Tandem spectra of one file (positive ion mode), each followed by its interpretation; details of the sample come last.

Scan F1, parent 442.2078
{"mz": [130.065, 146.057, 147.065, 188.068, 189.076, 202.084, 281.163, 313.152, 317.126, 319.141, 325.152, 350.124, 442.209], "h": [95, 133, 78, 169, 112, 992, 80, 653, 1000, 45, 364, 40, 933], "label": ["C9H8N+", "C7H9NNaO+", "", "C9H11NNaO2+", "C9H12NNaO2+•", "C10H13NNaO2+", "C16H22N2NaO+", "C16H22N2NaO3+", "C18H18N2NaO2+", "C18H20N2NaO2+", "C17H22N2NaO3+", "", "C25H29N3NaO3+ (precursor)"]}
Result: Ion C25H29N3NaO3+, likely [M+Na]+ of C25H29N3O3; structure open. Elutes at 5.3 min.

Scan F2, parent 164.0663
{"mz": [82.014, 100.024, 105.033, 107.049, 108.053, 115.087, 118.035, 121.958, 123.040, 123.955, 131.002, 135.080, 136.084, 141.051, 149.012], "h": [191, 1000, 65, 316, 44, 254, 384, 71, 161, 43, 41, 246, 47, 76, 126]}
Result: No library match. No formula scored well. Elutes at 5.3 min.

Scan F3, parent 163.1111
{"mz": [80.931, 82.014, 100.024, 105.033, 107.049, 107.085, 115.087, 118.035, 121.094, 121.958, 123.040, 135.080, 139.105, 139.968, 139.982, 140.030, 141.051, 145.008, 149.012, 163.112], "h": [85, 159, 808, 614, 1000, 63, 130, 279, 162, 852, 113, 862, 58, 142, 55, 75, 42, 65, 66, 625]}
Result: Best ion formula, uncertain: C11H15O+. Elutes at 5.3 min.

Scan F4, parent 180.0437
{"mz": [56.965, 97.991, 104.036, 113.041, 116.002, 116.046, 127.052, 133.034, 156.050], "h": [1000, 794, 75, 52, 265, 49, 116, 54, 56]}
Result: Likely calcium adduct ion: CaC6H10N3O+. Elutes at 5.4 min.

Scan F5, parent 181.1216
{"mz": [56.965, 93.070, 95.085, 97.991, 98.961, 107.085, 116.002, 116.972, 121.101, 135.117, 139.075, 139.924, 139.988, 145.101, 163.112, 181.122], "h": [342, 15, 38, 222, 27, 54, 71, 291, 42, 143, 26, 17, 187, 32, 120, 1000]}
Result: Ion formula C11H17O2+; adduct and structure open. Elutes at 5.4 min.

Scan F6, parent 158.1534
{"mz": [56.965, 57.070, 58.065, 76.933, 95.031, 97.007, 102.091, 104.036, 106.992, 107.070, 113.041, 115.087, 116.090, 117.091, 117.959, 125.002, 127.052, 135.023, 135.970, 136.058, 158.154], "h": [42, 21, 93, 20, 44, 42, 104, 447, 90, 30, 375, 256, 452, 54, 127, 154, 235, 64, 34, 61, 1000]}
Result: Best ion formula, uncertain: C9H20NO+. Much of the strong signal is not assigned to this ion. Elutes at 5.5 min.

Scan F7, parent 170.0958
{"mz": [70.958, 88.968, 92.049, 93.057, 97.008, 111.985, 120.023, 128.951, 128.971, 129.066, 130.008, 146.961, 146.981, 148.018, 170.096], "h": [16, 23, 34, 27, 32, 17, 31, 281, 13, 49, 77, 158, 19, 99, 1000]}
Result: Best ion formula, uncertain: C12H12N+. Elutes at 5.6 min.

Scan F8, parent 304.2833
{"mz": [56.050, 57.070, 58.065, 60.045, 71.086, 74.060, 81.070, 85.101, 95.085, 102.055, 105.069, 109.101, 113.060, 118.087, 122.081, 135.117, 139.944, 146.894, 147.116, 152.032, 161.132, 180.102, 181.105, 186.050, 256.263, 257.267, 263.161, 304.284], "h": [167, 220, 175, 68, 164, 377, 49, 41, 74, 76, 42, 63, 354, 87, 1000, 42, 48, 41, 54, 44, 52, 183, 71, 44, 48, 50, 235, 779], "label": ["C3H6N+", "C4H9+", "C3H8N+", "C2H6NO+", "C5H11+", "C3H8NO+", "C6H9+", "C6H13+", "C7H11+", "C4H8NO2+", "C8H9+", "C8H13+", "C6H9O2+", "C5H12NO2+", "C4H12NO3+", "C10H15+", "", "", "C11H15+", "", "C12H17+", "", "", "", "C16H34NO+ (CH4O2 lost)", "", "", "C17H38NO3+ (precursor)"]}
Result: Ion C17H38NO3+, likely [M+H]+ of C17H37NO3; structure open. Elutes at 5.6 min.
Candidates for C17H37NO3 [M+H]+, with the chance of each: N,N-bis(2-hydroxyethyl)tridecan-1-amine oxide, CCCCCCCCCCCCC[N+]([O-])(CCO)CCO (0.49); other (0.51)

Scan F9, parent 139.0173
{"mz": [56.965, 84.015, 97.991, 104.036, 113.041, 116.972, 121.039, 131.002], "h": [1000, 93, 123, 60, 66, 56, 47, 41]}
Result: Likely calcium adduct ion: CaC4H7N2O+. Elutes at 5.7 min.

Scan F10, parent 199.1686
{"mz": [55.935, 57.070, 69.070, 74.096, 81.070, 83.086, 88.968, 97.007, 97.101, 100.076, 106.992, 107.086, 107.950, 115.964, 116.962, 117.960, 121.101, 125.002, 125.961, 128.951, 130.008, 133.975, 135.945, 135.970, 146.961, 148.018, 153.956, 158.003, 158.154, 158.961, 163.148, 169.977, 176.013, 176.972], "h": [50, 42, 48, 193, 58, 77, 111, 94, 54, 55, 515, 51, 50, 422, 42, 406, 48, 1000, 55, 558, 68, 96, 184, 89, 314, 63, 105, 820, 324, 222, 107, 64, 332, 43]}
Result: Ion formula C12H23O2+; adduct and structure open. A better scan would help confirm this. Much of the strong signal is not assigned to this ion. Elutes at 5.7 min.

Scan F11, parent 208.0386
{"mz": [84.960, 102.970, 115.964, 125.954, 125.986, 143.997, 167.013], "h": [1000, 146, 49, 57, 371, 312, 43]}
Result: Likely calcium adduct ion: CaC7H10N3O2+. Elutes at 5.7 min.

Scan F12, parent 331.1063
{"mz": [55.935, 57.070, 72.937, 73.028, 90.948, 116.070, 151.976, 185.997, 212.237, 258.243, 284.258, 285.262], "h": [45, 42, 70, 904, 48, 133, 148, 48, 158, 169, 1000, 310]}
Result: Likely iron adduct ion: FeC13H25NO5+. A better scan would help confirm this. Elutes at 5.8 min.

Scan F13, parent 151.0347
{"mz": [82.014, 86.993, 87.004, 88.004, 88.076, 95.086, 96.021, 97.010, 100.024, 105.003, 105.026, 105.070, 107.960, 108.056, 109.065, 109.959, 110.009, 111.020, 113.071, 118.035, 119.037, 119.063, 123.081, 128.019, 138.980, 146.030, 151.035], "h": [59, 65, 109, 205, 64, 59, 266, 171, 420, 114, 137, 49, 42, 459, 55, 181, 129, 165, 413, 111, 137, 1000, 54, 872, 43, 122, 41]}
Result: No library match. No formula scored well. Elutes at 5.8 min.

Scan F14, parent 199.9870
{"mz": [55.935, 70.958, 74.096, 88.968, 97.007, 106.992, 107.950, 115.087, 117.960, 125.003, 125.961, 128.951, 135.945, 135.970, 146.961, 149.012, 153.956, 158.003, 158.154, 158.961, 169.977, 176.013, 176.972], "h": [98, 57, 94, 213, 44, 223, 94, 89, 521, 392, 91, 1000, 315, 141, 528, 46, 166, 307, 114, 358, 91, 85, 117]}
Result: Likely iron adduct ion: FeC5H8N2O3+. Elutes at 5.8 min.

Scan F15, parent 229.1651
{"mz": [113.963, 115.087, 131.974, 164.984, 188.000, 205.987, 209.060], "h": [99, 1000, 44, 347, 114, 49, 228], "label": ["", "C5H11N2O+", "", "", "", "", ""]}
Result: Ion formula C10H21N4O2+; adduct and structure open. A better scan would help confirm this. Elutes at 5.8 min.

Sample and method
Source: Panthera pardus
Mass spectrometer: Q Exactive
Preparation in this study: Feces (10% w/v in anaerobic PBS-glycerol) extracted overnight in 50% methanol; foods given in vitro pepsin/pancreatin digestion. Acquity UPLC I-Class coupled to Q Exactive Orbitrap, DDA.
Material: feces
Method: LC-MS/MS, Q Exactive, DDA
Extract: 50% methanol
Project: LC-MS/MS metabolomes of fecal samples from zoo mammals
